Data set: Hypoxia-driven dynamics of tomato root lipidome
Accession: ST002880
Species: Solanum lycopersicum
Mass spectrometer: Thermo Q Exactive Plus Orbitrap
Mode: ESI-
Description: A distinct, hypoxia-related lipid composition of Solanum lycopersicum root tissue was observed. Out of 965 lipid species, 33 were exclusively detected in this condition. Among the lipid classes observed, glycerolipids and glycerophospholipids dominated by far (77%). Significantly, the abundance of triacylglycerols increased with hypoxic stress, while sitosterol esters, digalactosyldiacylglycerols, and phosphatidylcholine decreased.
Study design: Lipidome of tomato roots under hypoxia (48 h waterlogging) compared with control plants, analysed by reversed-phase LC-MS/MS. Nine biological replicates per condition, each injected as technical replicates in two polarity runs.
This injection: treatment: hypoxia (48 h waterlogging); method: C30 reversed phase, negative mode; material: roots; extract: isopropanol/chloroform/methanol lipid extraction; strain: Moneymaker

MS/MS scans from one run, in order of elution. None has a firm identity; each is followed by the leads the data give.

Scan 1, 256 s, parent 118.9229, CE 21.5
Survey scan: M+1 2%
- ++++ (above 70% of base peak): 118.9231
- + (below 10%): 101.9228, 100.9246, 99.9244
Likely inorganic or metal-containing ion. Confidence 0.80.

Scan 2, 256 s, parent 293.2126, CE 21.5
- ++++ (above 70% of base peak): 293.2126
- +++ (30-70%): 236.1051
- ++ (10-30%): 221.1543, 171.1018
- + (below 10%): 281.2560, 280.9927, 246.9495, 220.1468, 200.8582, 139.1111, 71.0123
Ion formula probably C18H29O3-. This spectrum alone may not be enough to confirm it. Confidence 0.84. The spectrum may be mixed.
Assigned peaks: 171.1018 C9H15O3- | 220.1468 C14H20O2-• | 221.1543 C14H21O2- (loss of C4H8O) | 293.2126 precursor

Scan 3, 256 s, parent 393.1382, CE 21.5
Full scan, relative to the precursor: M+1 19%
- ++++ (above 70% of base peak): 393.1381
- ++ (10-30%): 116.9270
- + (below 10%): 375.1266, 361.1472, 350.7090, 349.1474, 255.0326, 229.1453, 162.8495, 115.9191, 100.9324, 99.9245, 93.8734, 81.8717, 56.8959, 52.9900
Precursor loses H2O to 375.1266, CO2 to 349.1474.
